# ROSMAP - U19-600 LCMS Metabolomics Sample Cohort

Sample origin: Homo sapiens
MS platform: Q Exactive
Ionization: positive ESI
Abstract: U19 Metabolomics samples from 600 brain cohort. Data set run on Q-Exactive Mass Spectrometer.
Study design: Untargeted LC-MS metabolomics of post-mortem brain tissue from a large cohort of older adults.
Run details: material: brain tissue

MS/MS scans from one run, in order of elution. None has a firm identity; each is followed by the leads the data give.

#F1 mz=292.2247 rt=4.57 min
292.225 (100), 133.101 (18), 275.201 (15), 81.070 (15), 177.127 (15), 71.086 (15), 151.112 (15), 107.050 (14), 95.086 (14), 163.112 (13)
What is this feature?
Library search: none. No confident formula. Small ions: 95.086 C7H11+, 81.070 C6H9+.

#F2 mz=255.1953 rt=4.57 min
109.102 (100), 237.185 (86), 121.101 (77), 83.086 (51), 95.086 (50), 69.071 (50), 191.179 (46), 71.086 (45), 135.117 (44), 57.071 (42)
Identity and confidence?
C15H27O3+; most likely C15H26O3 as [M+H]+. No structure assigned. Confidence 0.82.
Peak formulas, by exact mass: 57.071 C4H9+; 69.071 C5H9+; 71.086 C5H11+; 83.086 C6H11+; 95.086 C7H11+; 109.102 C8H13+; 121.101 C9H13+; 135.117 C10H15+; 191.179 C14H23+; 237.185 C15H25O2+

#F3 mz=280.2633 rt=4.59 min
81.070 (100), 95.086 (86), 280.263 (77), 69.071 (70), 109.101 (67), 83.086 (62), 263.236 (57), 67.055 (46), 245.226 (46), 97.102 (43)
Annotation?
A weak lead: FA 18:2 amide, C18H33NO, [M+H]+. Confidence 0.66.
Peak formulas, by exact mass: 67.055 C5H7+; 69.071 C5H9+; 81.070 C6H9+; 83.086 C6H11+; 95.086 C7H11+; 97.102 C7H13+; 109.101 C8H13+; 245.226 C18H29+; 280.263 C18H34NO+ (precursor)

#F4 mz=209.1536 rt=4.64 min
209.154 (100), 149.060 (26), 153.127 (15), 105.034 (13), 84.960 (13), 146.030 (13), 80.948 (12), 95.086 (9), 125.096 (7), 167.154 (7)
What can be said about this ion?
Best ion formula, uncertain: C13H21O2+. Confidence 0.67.
Peak formulas, by exact mass: 95.086 C7H11+; 105.034 C7H5O+; 125.096 C8H13O+; 153.127 C10H17O+; 209.154 C13H21O2+ (precursor)

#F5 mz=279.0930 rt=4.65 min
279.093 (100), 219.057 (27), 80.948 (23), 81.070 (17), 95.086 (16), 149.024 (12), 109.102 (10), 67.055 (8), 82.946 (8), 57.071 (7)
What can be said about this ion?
Best ion formula, uncertain: C18H16OP+.

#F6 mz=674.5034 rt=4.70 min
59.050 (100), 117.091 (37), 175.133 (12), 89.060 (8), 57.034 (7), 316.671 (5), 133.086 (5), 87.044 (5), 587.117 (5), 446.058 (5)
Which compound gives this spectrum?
Likely PPG (11), CC(O)COC(C)COC(C)COC(C)COC(C)COC(C)COC(C)COC(C)COC(C)COC(C)COC(C)CO (C33H68O12, [M+NH4]+). Class: Organooxygen compounds. Confidence 0.85.
Peak formulas, by exact mass: 57.034 C3H5O+; 59.050 C3H7O+; 87.044 C4H7O2+; 89.060 C4H9O2+ (piece *COC(C)CO); 117.091 C6H13O2+; 133.086 C6H13O3+; 175.133 C9H19O3+
Possible structures for C33H68O12 [M+NH4]+ (probability): PPG (11), CC(O)COC(C)COC(C)COC(C)COC(C)COC(C)COC(C)COC(C)COC(C)COC(C)COC(C)CO 85%; none of these 15%

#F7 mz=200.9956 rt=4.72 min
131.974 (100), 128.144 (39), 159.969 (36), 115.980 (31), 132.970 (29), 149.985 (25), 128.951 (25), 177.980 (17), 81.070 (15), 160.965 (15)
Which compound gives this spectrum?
Likely inorganic or metal-containing ion. Confidence 0.80.

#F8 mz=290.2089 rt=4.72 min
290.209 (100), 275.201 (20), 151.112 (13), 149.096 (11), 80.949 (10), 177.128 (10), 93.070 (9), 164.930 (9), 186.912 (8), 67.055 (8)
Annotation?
Best ion formula, uncertain: C16H29NNaO2+. A better scan would help confirm this.
